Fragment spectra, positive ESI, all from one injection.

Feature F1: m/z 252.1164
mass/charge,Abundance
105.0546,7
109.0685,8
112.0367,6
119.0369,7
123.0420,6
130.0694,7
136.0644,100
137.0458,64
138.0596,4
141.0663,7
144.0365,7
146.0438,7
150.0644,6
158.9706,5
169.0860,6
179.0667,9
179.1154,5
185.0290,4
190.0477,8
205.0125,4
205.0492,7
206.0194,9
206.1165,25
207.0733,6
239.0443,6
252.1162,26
Unassigned. Elutes at 0.6 min.

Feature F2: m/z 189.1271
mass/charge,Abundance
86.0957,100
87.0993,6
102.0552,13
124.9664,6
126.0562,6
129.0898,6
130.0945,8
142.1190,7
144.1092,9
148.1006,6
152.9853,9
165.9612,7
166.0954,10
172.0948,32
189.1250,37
Not annotated. Elutes at 0.6 min.

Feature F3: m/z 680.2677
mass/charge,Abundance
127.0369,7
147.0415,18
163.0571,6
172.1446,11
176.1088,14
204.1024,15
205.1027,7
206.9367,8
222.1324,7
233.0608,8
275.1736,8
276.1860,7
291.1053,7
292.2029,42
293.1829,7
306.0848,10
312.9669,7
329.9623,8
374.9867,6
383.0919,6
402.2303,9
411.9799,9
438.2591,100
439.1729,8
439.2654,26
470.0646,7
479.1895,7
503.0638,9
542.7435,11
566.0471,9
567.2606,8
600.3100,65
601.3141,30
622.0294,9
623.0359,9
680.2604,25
Precursor loses SO3 to 600.3100. Fragments with one fitting formula: 172.1446 C8H18N3O+. Elutes at 1.9 min.

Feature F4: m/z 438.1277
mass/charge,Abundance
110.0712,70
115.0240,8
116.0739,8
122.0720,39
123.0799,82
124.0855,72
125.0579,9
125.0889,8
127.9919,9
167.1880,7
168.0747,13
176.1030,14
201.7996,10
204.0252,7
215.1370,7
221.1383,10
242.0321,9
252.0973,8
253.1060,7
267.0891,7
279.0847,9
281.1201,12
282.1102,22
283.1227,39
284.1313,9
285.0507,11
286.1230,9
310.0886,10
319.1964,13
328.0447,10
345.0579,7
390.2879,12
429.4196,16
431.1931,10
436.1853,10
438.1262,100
Candidate ion formulas, none certain: C20H21N3NaO7+ 0.14. Fragments with one fitting formula: 110.0712 C5H8N3+. Often a marker: 110.0712 (histidine immonium); isomers are possible. Elutes at 2.1 min.

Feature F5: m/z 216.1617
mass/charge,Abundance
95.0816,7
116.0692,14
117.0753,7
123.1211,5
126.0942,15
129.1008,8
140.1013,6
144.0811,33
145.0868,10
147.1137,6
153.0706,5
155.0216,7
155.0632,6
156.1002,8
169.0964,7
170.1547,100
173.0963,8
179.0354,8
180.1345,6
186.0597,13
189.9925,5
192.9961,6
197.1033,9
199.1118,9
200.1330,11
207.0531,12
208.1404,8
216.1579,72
Fragments with one fitting formula: 170.1547 C10H20NO+, 144.0811 C10H10N+. Elutes at 2.2 min.

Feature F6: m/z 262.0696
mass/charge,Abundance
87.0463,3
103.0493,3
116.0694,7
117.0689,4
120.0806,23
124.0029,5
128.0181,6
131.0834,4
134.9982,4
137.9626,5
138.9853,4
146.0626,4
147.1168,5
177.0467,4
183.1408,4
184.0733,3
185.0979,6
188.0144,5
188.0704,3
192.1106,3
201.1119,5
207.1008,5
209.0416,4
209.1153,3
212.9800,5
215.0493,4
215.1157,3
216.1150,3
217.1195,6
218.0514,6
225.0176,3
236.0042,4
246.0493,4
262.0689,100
The ion is C11H13NNaO5+. This ion alone may not settle the call. Elutes at 2.4 min.

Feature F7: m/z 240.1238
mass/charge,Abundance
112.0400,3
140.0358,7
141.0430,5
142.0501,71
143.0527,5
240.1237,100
Tentatively Dihydroisoflavipucine, Cc1cc2c(c(=O)[nH]1)OC(C(O)CC(C)C)O2 (C12H17NO4, [M+H]+). Class: Pyridines and derivatives. Elutes at 3.3 min.
Chance of each structure for C12H17NO4 [M+H]+: Dihydroisoflavipucine, Cc1cc2c(c(=O)[nH]1)OC(C(O)CC(C)C)O2 64%; something else 36%
Peak assignments: 240.1237 precursor; 142.0501 C6H8NO3+ loss of C6H10O

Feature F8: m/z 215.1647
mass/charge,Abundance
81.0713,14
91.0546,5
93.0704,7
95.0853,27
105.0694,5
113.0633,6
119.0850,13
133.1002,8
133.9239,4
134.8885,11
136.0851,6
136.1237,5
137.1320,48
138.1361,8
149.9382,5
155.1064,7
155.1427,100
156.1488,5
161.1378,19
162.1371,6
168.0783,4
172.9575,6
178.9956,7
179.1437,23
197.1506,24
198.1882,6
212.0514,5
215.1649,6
Tentative composition C12H23O3+. This ion alone may not settle the call. Elutes at 3.5 min.
Peak assignments: 215.1649 precursor; 179.1437 C12H19O+ loss of 2 H2O; 155.1427 C10H19O+ loss of C2H4O2; 155.1064 C9H15O2+ loss of C3H8O; 119.0850 C9H11+ loss of C3H12O3; 105.0694 C8H9+; 95.0853 C7H11+; 93.0704 C7H9+; 91.0546 C7H7+

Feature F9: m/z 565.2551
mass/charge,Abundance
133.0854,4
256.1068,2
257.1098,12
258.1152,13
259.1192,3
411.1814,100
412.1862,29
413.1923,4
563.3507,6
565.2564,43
Tentative composition C32H33N6O4+. Elutes at 3.8 min.
Chance of each structure for C32H32N6O4 [M+H]+: O=C1NC(Cc2c[nH]c3cc(-n4cc(CC5NC(=O)C6CCCN6C5=O)c5ccccc54)ccc23)C(=O)N2CCCC12 12%; Iso-naseseazine B, O=C1NC(Cc2c[nH]c3cc(C45CC6C(=O)N7CCCC7C(=O)N6C4Nc4ccccc45)ccc23)C(=O)N2CCCC12 6%; Aspergilazine A, O=C1C(Cc2c[nH]c3ccc(-n4cc(CC5N=C(O)C6CCCN6C5=O)c5ccccc54)cc23)N=C(O)C2CCCN12 4%; something else 78%
Peak assignments: 565.2564 precursor; 411.1814 C25H23N4O2+; 258.1152 C18H14N2+•

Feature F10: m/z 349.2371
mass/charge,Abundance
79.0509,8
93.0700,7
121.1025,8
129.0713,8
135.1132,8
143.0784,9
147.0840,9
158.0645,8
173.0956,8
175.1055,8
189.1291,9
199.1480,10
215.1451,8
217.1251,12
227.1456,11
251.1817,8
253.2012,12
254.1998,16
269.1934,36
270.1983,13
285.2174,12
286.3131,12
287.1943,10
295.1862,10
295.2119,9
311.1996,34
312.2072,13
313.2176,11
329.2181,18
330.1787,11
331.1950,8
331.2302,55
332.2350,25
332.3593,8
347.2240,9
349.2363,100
Precursor loses 2 H2O to 313.2176. Fragments with one fitting formula: 135.1132 C5H15N2O2+, 93.0700 C7H9+. Elutes at 3.8 min.

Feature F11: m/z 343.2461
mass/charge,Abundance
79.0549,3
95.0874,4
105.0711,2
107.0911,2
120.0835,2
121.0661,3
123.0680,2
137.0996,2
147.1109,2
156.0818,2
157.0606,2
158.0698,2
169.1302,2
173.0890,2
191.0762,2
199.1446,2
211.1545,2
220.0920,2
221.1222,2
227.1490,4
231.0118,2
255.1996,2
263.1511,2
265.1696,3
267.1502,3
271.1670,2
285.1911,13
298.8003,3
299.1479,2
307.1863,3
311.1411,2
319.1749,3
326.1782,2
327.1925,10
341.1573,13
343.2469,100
Fragments with one fitting formula: 79.0549 C6H7+. Elutes at 3.9 min.

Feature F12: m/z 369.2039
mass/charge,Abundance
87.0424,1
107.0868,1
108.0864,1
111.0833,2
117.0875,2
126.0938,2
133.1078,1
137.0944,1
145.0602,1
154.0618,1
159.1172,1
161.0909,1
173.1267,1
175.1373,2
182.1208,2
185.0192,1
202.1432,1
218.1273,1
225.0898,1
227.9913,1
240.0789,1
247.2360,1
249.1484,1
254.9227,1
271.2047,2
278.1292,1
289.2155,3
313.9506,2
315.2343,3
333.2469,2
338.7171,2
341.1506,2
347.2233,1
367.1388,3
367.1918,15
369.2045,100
Tentative composition C21H30NaO4+. Elutes at 3.9 min.

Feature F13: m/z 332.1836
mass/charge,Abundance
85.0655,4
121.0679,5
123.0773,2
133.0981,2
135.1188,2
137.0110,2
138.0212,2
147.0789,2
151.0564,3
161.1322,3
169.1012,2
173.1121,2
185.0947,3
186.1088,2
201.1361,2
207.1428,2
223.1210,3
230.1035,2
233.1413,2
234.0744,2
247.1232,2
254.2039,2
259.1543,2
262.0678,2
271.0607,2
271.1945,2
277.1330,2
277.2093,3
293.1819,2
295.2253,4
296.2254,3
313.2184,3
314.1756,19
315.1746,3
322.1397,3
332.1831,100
The ion is C17H27NNaO4+. This ion alone may not settle the call. Elutes at 4.0 min.

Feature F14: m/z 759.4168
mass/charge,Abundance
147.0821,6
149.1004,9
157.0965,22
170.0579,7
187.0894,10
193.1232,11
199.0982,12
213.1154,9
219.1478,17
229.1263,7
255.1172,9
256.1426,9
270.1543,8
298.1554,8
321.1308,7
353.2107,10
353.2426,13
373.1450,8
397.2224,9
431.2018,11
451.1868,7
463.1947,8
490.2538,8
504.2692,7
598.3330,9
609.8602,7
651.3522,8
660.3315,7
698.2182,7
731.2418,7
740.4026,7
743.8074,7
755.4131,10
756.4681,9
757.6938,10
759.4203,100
Tentative composition C40H55N8O7+. This scan alone may not settle the call. Elutes at 4.3 min.
Chance of each structure for C40H54N8O7 [M+H]+: Unguisin A, CC1NC(=O)CCCNC(=O)C(Cc2c[nH]c3ccccc23)NC(=O)C(C)NC(=O)C(C(C)C)NC(=O)C(Cc2ccccc2)NC(=O)C(C(C)C)NC1=O 24%; CC(C)CC1NC(=O)CNC(=O)C(Cc2ccccc2)NC(=O)C(Cc2c[nH]c3ccccc23)NC(=O)C(CCCC(N)=O)NC(=O)C(CC(C)C)NC1=O 3%; something else 73%
Peak assignments: 759.4203 precursor; 740.4026 C40H52N8O6+•; 660.3315 C38H42N7O4+ loss of C2H13NO3; 651.3522 C34H47N6O7+; 598.3330 C37H40N7O+; 463.1947 C20H27N6O7+; 353.2426 C15H29N8O2+; 353.2107 C19H25N6O+; 321.1308 C13H17N6O4+; 298.1554 C17H20N3O2+; 213.1154 C14H15NO+•; 193.1232 C12H17O2+; 170.0579 C8H10O4+•

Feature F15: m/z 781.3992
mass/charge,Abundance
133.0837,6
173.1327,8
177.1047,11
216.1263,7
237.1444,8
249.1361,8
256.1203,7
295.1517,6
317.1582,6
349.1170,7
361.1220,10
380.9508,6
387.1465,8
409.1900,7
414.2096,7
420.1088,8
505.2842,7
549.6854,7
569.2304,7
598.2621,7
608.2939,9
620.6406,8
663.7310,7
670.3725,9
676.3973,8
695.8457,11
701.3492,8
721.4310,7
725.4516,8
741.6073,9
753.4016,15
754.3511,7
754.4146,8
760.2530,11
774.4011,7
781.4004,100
Tentative composition C40H54N8NaO7+. This ion alone may not settle the call. Elutes at 4.3 min.
Peak assignments: 781.4004 precursor; 608.2939 C29H41N6NaO7+•; 598.2621 C29H35N8NaO5+•; 256.1203 C13H14N5O+; 216.1263 C13H16N2O+•; 173.1327 C13H17+

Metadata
Species: Homo sapiens
Acquired on: maXis impact HD
Preparation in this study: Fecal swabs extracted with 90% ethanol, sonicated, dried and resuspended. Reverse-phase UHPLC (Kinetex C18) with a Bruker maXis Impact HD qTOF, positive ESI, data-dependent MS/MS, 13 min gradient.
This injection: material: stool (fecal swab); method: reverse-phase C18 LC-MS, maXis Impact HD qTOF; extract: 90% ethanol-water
Title: American Gut Phase 1 - Metabolomics
Keywords: human, stool, fecal, metabolome
